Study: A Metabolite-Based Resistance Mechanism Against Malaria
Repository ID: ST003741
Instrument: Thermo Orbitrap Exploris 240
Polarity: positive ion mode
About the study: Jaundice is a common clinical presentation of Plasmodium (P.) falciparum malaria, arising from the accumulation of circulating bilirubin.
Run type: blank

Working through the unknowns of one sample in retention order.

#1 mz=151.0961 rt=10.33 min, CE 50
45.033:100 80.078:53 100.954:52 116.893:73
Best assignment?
Ion formula C6H15O4+; adduct and structure open. Some main peaks are unassigned, so the spectrum may be mixed.

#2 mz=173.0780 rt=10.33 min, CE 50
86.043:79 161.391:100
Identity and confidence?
Ion formula C6H14NaO4+; adduct and structure open. Another ion of the same compound would help confirm this. Some main peaks are unassigned, so the spectrum may be mixed.

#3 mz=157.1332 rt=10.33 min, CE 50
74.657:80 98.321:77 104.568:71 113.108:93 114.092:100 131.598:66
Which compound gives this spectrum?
C8H17N2O+; most likely C8H16N2O as [M+H]+. No structure assigned. Some main peaks are unassigned, so the spectrum may be mixed.

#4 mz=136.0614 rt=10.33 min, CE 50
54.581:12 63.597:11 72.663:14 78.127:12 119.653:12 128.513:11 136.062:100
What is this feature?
Ion formula C5H6N5+; adduct and structure open. A better scan would help confirm this.

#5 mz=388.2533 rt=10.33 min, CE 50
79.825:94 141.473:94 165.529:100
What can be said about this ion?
Best ion formula, uncertain: C16H38NO9+. A better scan would help confirm this. Some main peaks are unassigned, so the spectrum may be mixed.

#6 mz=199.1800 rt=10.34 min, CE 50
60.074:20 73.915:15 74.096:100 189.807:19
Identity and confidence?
Best ion formula, uncertain: C11H23N2O+. (p = 0.54).
Assigned peaks: 74.096 C4H12N+ loss of C7H11NO

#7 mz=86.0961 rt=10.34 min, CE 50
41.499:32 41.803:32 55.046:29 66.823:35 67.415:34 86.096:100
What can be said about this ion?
Best ion formula, uncertain: C5H12N+. A better scan would help confirm this. Some main peaks are unassigned, so the spectrum may be mixed.

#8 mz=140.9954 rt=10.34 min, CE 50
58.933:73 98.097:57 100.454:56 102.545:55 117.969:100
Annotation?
Reads as inorganic or metal-containing ion. (p = 0.80) The spectrum may be mixed.

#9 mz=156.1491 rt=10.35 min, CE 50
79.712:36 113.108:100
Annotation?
C8H18N3+; most likely C8H17N3 as [M+H]+. No structure assigned. A better scan would help confirm this. (p = 0.85).
Assigned peaks: 113.108 C6H13N2+ loss of C2H5N
Candidates for C8H17N3 [M+H]+, with the chance of each: 0.10 1-Ethyl-3-(3-dimethylaminopropyl)carbodiimide, CCN=C=NCCCN(C)C; 0.90 none of these

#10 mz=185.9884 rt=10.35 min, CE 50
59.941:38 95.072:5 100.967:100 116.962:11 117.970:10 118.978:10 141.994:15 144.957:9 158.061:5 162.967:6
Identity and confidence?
Reads as inorganic or metal-containing ion. (p = 0.80) The spectrum may be mixed.

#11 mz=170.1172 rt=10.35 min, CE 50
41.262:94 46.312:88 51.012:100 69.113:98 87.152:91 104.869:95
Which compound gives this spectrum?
Ion formula C9H16NO2+; adduct and structure open. A better scan would help confirm this. Some main peaks are unassigned, so the spectrum may be mixed.

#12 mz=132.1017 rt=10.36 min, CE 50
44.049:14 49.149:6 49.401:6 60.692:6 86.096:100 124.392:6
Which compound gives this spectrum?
C6H14NO2+; most likely C6H13NO2 as [M+H]+. No structure assigned. A better scan would help confirm this. (p = 0.71).
Assigned peaks: 44.049 C2H6N+ loss of C4H8O2; 86.096 C5H12N+ loss of CH2O2
Candidates for C6H13NO2 [M+H]+, with the chance of each: 0.23 Isoleucine, CCC(C)C(N)C(=O)O; 0.06 Leucine, CC(C)CC(N)C(=O)O; 0.71 none of these

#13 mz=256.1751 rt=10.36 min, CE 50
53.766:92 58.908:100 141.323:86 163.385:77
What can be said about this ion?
Best ion formula, uncertain: C10H26NO6+. Another ion of the same compound would help confirm this. Some main peaks are unassigned, so the spectrum may be mixed.

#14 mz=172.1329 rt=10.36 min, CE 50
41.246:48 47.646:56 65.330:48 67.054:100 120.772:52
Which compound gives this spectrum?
Ion formula C9H18NO2+; adduct and structure open. A better scan would help confirm this. Some main peaks are unassigned, so the spectrum may be mixed.

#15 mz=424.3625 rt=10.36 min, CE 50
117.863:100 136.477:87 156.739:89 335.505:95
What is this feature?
Best ion formula, uncertain: C22H50NO6+. A better scan would help confirm this. Some main peaks are unassigned, so the spectrum may be mixed.

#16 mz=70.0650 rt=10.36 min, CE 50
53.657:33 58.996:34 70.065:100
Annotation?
Best ion formula, uncertain: C4H8N+. Possibly formed in the source.

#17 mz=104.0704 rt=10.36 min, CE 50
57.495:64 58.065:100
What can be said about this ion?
Ion formula C4H10NO2+; adduct and structure open. A better scan would help confirm this. (p = 0.98).
Assigned peaks: 58.065 C3H8N+ loss of CH2O2
Candidates for C4H9NO2 [M+H]+, with the chance of each: 0.06 Dimethylglycine, CN(C)CC(=O)O; 0.05 N-Ethylglycine, CCNCC(=O)O; 0.03 2-aminobutyric acid, CCC(N)C(=O)O; 0.86 none of these

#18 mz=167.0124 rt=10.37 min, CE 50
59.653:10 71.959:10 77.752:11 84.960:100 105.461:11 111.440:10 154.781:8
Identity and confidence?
Reads as inorganic or metal-containing ion. A better scan would help confirm this. (p = 0.78)

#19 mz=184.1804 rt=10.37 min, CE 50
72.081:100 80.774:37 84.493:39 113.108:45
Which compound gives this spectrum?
Ion formula C10H22N3+; adduct and structure open. (p = 1.00).
Assigned peaks: 72.081 C4H10N+ loss of C6H12N2; 113.108 C6H13N2+ loss of C4H9N
